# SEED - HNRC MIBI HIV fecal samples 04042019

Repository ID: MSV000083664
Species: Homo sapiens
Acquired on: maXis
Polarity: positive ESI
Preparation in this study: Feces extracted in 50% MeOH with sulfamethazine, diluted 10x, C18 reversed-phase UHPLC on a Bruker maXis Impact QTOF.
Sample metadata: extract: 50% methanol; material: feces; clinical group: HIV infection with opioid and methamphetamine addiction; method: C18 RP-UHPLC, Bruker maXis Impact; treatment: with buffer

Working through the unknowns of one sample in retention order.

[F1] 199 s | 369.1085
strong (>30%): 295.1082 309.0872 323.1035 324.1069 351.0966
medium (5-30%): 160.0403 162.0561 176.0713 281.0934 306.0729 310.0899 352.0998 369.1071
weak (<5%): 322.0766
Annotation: Ion formula probably C19H17N2O6+.
Chance of each structure for C19H16N2O6 [M+H]+: CCc1cc(-c2n[nH]c(C(=O)O)c2-c2ccc3c(c2)OCO3)c(O)cc1O 18% | CC(=O)c1c2c(c3oc(=O)cc(C)c3c1O)C(c1cnn(C)c1)CC(=O)O2 7% | O=C(O)COc1ccc(-c2n[nH]cc2-c2ccc3c(c2)OCCO3)c(O)c1 4% | CC(=O)c1c2c(c3oc(=O)cc(C)c3c1O)C(c1ccnn1C)CC(=O)O2 3% | not listed 68%
Annotated peaks: 369.1071 = C19H17N2O6+ (precursor) | 323.1035 = C18H15N2O4+ (loss of CH2O2) | 309.0872 = C17H13N2O4+ (loss of C2H4O2) | 295.1082 = C17H15N2O3+ (loss of C2H2O3) | 281.0934 = C16H13N2O3+ (loss of C3H4O3) | 176.0713 = C10H10NO2+ | 162.0561 = C9H8NO2+ | 160.0403 = C9H6NO2+

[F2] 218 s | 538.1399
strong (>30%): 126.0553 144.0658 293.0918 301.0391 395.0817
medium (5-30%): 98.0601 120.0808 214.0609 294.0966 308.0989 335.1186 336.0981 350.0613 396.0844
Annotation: Small ions: 144.0658 C6H10NO3+, 120.0808 C8H10N+.

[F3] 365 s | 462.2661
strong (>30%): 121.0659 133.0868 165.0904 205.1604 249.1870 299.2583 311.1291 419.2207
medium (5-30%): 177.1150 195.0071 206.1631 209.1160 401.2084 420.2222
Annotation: Small ions: 121.0659 C8H9O+.

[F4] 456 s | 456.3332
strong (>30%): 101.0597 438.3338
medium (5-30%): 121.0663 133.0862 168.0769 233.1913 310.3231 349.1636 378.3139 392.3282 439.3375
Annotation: Ion formula probably C25H46NO6+.
Annotated peaks: 378.3139 = C24H42O3+• | 233.1913 = C16H25O+ | 101.0597 = C5H9O2+

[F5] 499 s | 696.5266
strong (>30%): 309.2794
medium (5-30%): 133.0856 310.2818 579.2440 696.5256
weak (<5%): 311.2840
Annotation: Tentatively CCCCCCCCC=CCCCCCCCC(=O)OCCOCCOCCOCCOCCOCCOCCOCCOCCO or a related isomer (C36H70O11, [M+NH4]+).
Chance of each structure for C36H70O11 [M+NH4]+: CCCCCCCCC=CCCCCCCCC(=O)OCCOCCOCCOCCOCCOCCOCCOCCOCCO 60% | not listed 40%
Annotated peaks: 696.5256 = C36H74NO11+ (precursor) | 309.2794 = C20H37O2+

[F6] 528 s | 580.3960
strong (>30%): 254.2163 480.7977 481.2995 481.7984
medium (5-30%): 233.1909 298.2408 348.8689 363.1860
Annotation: Ion formula probably C29H59NO8P+.
